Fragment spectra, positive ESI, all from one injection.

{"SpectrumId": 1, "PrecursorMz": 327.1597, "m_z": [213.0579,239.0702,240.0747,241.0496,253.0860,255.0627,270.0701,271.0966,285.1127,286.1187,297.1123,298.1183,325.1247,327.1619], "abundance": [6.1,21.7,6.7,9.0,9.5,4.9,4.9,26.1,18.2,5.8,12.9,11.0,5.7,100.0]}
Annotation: Formula candidates: C20H23O4+ (47% of fragment height). Assuming C20H23O4+: assigned ions: 297.1123 C18H17O4+, 285.1127 C17H17O4+, 271.0966 C16H15O4+, 253.0860 C16H13O3+, 241.0496 C14H9O4+, 239.0702 C15H11O3+. Mass differences fit C3H6 to 285.1127, C4H8 to 271.0966. RT = 7.0 min

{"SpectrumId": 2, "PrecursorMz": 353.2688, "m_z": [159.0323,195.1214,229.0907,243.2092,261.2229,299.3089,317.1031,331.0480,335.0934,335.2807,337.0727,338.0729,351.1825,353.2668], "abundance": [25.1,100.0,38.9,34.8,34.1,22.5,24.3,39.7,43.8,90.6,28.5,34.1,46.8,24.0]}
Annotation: Ion formula C21H37O4+; adduct and structure open. A better scan would help confirm this. RT = 7.0 min

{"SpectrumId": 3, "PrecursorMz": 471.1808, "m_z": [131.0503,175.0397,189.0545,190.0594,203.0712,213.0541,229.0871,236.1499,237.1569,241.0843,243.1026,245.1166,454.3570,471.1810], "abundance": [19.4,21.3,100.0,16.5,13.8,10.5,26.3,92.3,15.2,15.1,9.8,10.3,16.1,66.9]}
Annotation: Best ion formula, uncertain: C29H27O6+. RT = 7.0 min

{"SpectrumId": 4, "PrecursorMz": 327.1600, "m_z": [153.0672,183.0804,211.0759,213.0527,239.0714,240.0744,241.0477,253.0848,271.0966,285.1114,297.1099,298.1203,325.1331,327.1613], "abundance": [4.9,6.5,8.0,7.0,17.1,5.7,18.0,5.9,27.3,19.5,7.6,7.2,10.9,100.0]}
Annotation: Mass differences fit C4H8 to 271.0966. RT = 7.0 min

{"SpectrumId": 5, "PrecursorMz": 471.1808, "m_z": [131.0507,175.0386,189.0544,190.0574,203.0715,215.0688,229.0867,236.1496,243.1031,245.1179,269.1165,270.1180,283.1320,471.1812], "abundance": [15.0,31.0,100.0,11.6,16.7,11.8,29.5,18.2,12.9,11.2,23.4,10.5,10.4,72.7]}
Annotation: Best ion formula, uncertain: C29H27O6+. A better scan would help confirm this. Estimated probability 0.81. RT = 7.0 min.
Peak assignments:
  471.1812 = C29H27O6+ precursor
  283.1320 = C18H19O3+
  269.1165 = C17H17O3+
  245.1179 = C15H17O3+
  229.0867 = C14H13O3+
  189.0544 = C11H9O3+
  175.0386 = C10H7O3+

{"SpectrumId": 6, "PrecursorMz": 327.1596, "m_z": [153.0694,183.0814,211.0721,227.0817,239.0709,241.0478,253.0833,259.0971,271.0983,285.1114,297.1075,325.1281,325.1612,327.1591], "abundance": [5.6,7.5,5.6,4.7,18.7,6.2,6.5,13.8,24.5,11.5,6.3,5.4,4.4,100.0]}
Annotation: Likely formula C20H22O4 ([M+H]+, ion C20H23O4+). RT = 7.0 min

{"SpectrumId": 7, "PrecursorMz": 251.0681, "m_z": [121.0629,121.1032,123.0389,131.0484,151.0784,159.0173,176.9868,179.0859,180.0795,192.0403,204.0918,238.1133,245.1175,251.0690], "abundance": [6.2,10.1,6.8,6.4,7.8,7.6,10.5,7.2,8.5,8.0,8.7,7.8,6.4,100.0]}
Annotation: Ion formula C14H12NaO3+; adduct and structure open. This ion alone may not settle the call. RT = 7.0 min

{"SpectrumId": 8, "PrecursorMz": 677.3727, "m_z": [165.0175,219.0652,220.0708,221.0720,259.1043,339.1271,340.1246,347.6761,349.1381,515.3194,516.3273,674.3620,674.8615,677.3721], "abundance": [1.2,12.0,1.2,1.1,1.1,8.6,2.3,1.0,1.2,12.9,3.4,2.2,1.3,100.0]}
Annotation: Best ion formula, uncertain: C31H58NaO14+. Estimated probability 0.58. RT = 7.0 min.
Peak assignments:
  677.3721 = C31H58NaO14+ precursor
  515.3194 = C25H48NaO9+
  219.0652 = C12H11O4+
  165.0175 = C8H5O4+

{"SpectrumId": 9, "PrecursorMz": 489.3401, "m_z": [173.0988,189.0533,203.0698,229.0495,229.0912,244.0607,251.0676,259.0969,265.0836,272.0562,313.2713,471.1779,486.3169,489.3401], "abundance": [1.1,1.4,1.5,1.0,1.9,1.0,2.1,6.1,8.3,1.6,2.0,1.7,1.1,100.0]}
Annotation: Best ion formula, uncertain: C24H50NaO8+. This ion alone may not settle the call. RT = 7.0 min

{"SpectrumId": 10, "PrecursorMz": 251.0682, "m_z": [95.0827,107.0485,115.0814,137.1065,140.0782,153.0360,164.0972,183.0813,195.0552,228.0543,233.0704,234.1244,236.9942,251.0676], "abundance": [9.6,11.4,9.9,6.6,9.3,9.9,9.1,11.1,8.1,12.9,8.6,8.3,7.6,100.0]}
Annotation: Ion formula C14H12NaO3+; adduct and structure open. This ion alone may not settle the call. RT = 7.0 min

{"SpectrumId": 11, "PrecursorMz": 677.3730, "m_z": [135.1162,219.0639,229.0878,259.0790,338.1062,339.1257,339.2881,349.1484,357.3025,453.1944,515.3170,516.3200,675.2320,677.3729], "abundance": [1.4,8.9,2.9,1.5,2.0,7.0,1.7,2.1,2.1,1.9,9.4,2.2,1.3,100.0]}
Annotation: Best ion formula, uncertain: C31H58NaO14+. A better scan would help confirm this. RT = 7.0 min

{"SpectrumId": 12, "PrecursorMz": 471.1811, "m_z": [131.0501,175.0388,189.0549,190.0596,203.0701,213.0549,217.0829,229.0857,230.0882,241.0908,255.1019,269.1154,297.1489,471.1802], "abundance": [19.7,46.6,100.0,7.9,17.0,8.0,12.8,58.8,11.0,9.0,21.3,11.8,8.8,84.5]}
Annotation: Best ion formula, uncertain: C29H27O6+. Estimated probability 0.83. RT = 7.0 min.
Peak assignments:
  471.1802 = C29H27O6+ precursor
  297.1489 = C19H21O3+
  255.1019 = C16H15O3+
  229.0857 = C14H13O3+
  213.0549 = C13H9O3+
  203.0701 = C12H11O3+
  189.0549 = C11H9O3+
  175.0388 = C10H7O3+
  131.0501 = C9H7O+

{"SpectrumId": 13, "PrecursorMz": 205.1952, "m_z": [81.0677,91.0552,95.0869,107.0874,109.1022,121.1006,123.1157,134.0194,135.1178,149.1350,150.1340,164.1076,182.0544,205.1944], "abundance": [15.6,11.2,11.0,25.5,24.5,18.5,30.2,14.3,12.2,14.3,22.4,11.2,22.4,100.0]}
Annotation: Ion formula C15H25+; adduct and structure open. RT = 7.1 min

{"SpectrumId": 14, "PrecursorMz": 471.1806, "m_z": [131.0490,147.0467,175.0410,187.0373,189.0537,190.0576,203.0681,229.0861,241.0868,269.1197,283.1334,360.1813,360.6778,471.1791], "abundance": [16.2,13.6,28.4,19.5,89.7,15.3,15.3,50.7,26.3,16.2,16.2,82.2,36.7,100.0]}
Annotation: Best ion formula, uncertain: C29H27O6+. A better scan would help confirm this. RT = 7.1 min

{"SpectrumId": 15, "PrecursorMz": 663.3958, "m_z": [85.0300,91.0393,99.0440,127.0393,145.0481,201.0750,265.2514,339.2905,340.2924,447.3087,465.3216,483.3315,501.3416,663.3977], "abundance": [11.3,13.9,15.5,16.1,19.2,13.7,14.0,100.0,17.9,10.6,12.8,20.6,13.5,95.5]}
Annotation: Best ion formula, uncertain: C33H59O13+. Estimated probability 0.86. RT = 7.1 min.
Peak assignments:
  663.3977 = C33H59O13+ precursor
  501.3416 = C27H49O8+
  483.3315 = C27H47O7+
  465.3216 = C27H45O6+
  339.2905 = C21H39O3+
  265.2514 = C18H33O+
  201.0750 = C9H13O5+
  127.0393 = C6H7O3+
  99.0440 = C5H7O2+
  91.0393 = C3H7O3+

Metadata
Source: Citrus sinensis
Instrument: maXis 4G
Preparation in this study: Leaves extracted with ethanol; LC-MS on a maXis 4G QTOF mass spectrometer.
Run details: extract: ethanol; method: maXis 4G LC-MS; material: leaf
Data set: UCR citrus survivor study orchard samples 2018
